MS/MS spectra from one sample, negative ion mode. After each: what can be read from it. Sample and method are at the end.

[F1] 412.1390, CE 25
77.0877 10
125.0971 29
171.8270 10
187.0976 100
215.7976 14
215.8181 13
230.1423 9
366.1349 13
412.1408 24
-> Unknown. Elutes at 1.4 min.

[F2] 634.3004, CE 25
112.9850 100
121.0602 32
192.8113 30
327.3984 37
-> Ion formula probably C27H50NNaO12P-. Another ion of the same compound would help confirm this. Confidence 0.52. Elutes at 1.5 min.
Peak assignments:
  112.9850 = C2H2NaO4-

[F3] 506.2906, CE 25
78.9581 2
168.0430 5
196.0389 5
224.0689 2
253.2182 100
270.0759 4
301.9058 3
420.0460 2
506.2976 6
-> Ion formula probably C24H45NO8P-. Confidence 0.83. Elutes at 1.5 min.
Peak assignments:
  253.2182 = C16H29O2-
  196.0389 = C5H11NO5P-
  168.0430 = C4H11NO4P-

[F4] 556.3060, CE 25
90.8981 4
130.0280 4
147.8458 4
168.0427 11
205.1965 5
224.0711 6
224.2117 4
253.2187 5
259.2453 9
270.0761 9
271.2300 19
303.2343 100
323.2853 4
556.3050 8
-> Ion formula probably C28H47NO8P-. Elutes at 1.5 min.
Peak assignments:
  556.3050 = precursor
  303.2343 = C20H31O2-
  270.0761 = C8H17NO7P-
  253.2187 = C16H29O2-
  205.1965 = C15H25-
  168.0427 = C4H11NO4P-

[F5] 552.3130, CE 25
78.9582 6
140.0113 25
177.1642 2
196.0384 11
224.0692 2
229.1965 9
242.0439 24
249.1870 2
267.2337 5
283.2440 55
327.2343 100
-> Tentatively the lipid LPE 24:6 (C29H48NO7P, [M-H]-). Confidence 0.64. The spectrum may be mixed. Elutes at 1.5 min.
Peak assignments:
  327.2343 = C22H31O2-
  283.2440 = C21H31-
  267.2337 = C17H31O2-
  242.0439 = C6H13NO7P-
  229.1965 = C17H25-
  196.0384 = C5H11NO5P-
  140.0113 = C2H7NO4P-

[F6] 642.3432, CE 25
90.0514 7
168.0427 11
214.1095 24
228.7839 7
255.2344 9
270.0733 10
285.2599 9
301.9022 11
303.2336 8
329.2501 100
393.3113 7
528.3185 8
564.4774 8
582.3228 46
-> Mass differences fit C2H4O2 to 582.3228. Elutes at 1.6 min.

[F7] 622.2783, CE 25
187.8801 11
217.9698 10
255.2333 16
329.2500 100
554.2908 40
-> Ion formula probably C29H46NNaO10P-. Elutes at 1.7 min.
Peak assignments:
  554.2908 = C28H45NO8P-
  329.2500 = C22H33O2-
  255.2333 = C16H31O2-

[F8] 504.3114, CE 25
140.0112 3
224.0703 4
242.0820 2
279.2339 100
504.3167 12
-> Ion formula probably C25H47NO7P-. Confidence 0.85. The spectrum may be mixed. Elutes at 1.7 min.
Peak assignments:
  504.3167 = precursor
  279.2339 = C18H31O2-
  224.0703 = C7H15NO5P-

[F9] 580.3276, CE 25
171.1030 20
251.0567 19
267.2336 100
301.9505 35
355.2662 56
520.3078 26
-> Ion formula probably C27H51NO10P-. Confidence 0.68. Elutes at 1.7 min.
Peak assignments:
  355.2662 = C24H35O2-
  267.2336 = C17H31O2-
  251.0567 = C12H11O6-
  171.1030 = C9H15O3-

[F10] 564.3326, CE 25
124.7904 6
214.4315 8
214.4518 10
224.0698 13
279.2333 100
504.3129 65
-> C27H51NO9P-; most likely C26H50NO7P as [M+HCOO]-. No structure assigned. Confidence 1.00. Elutes at 1.7 min.
Peak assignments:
  279.2333 = C18H31O2-
  224.0698 = C7H15NO5P-

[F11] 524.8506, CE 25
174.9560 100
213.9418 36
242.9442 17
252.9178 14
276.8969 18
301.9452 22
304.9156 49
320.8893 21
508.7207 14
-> Reads as inorganic or metal-containing ion. Confidence 0.80. Elutes at 1.8 min.

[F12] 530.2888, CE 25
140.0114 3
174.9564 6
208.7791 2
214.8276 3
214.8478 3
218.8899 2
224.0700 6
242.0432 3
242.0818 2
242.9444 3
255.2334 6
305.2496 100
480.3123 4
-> C24H46NNaO8P-; most likely C24H48NO8P as [M+Na-2H]-. No structure assigned. Another ion of the same compound would help confirm this. Confidence 0.80. Elutes at 1.8 min.
Peak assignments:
  305.2496 = C20H33O2-
  255.2334 = C16H31O2-

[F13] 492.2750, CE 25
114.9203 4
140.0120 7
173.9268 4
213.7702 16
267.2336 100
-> Ion formula probably C23H43NO8P-. Confidence 0.86. Elutes at 1.8 min.
Peak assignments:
  267.2336 = C17H31O2-
  140.0120 = C2H7NO4P-

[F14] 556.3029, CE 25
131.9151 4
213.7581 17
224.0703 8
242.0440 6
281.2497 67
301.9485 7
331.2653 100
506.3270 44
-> Tentatively the lipid PE 21:1 (C26H50NO8P, [M+Na-2H]-). Another ion of the same compound would help confirm this. Confidence 0.55. The spectrum may be mixed. Elutes at 1.9 min.
Peak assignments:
  331.2653 = C22H35O2-
  281.2497 = C18H33O2-

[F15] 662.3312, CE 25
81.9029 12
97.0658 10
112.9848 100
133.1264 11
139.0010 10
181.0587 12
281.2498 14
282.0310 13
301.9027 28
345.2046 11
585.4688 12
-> Ion formula probably C29H54NNaO12P-. Another ion of the same compound would help confirm this. Elutes at 2.0 min.

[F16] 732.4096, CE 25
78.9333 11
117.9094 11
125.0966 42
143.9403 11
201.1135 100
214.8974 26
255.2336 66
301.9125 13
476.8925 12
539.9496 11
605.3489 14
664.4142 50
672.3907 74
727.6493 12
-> Tentatively the lipid PC 25:1;O2 (C33H64NO10P, [M-H+HCOONa]-). Another ion of the same compound would help confirm this. Confidence 0.56. Elutes at 2.1 min.
Peak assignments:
  672.3907 = C34H59NO10P-
  605.3489 = C30H54O10P-
  255.2336 = C16H31O2-
  201.1135 = C10H17O4-
  125.0966 = C8H13O-

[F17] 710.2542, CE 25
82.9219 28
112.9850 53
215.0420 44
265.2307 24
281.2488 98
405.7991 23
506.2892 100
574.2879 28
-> No confident match or formula. Elutes at 2.1 min.

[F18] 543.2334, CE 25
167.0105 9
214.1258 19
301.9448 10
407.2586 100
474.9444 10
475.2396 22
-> Candidate ion formulas, none certain: C30H34F3N2O2S- 0.35. Elutes at 2.1 min.

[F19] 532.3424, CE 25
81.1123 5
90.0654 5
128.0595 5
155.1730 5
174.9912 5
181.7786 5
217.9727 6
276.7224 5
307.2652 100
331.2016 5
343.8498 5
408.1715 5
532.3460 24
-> Ion formula probably C27H51NO7P-. Another ion of the same compound would help confirm this. Confidence 0.87. Elutes at 2.2 min.
Peak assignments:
  532.3460 = precursor
  307.2652 = C20H35O2-

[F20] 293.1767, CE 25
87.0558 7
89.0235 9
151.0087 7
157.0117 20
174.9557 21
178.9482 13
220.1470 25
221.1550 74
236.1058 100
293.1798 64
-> Candidate ion formulas, none certain: C17H25O4- 0.86. Elutes at 2.2 min.

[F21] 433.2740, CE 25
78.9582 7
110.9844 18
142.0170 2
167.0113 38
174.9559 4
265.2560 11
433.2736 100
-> Ion formula probably C22H42O6P-. Elutes at 2.3 min.

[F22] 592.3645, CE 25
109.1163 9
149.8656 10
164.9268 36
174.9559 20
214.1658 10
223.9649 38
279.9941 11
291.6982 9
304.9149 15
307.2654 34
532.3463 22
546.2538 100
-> Composition C29H55NO9P-; not identified further. Some main peaks are unassigned, so the spectrum may be mixed. The spectrum may be mixed. Elutes at 2.3 min.

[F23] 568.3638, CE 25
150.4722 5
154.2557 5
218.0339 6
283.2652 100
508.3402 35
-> Tentatively the lipid LPC 18:0 (C26H54NO7P, [M+HCOO]-). Confidence 0.54. Elutes at 2.4 min.
Peak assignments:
  283.2652 = C18H35O2-

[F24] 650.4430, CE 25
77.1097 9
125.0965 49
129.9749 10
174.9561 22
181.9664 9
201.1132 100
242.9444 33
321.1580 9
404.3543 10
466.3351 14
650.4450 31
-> Ion formula probably C33H65NO9P-. Elutes at 2.5 min.

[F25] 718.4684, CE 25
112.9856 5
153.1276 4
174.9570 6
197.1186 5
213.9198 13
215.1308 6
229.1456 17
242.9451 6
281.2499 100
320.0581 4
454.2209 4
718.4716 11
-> Ion formula probably C37H69NO10P-. Elutes at 2.6 min.
Peak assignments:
  718.4716 = precursor
  281.2499 = C18H33O2-
  229.1456 = C12H21O4-
  197.1186 = C11H17O3-

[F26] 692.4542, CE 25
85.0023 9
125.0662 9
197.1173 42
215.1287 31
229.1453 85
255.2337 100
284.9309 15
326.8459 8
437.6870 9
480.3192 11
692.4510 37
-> Likely the lipid PC 27:1;O2 (C35H68NO10P, [M-H]-). Confidence 0.70. Elutes at 2.6 min.
Peak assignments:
  692.4510 = precursor
  255.2337 = C16H31O2-
  229.1453 = C12H21O4-
  215.1287 = C11H19O4-

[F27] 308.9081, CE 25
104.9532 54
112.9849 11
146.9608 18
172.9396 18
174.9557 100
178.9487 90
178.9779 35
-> Reads as inorganic or metal-containing ion. Confidence 0.80. Elutes at 2.8 min.

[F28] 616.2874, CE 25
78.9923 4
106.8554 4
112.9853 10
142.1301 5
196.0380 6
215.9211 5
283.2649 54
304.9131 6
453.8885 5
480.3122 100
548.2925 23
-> Candidate ion formulas, none certain: C35H42N3O5S- 0.28. Elutes at 2.9 min.

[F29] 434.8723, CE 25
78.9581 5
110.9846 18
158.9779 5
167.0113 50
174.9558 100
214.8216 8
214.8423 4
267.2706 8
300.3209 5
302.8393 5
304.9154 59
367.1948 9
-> Reads as inorganic or metal-containing ion. Confidence 0.80. The spectrum may be mixed. Elutes at 3.0 min.

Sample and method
Source: Homo sapiens
Acquired on: ABI Sciex 6600 TripleTOF
Sample: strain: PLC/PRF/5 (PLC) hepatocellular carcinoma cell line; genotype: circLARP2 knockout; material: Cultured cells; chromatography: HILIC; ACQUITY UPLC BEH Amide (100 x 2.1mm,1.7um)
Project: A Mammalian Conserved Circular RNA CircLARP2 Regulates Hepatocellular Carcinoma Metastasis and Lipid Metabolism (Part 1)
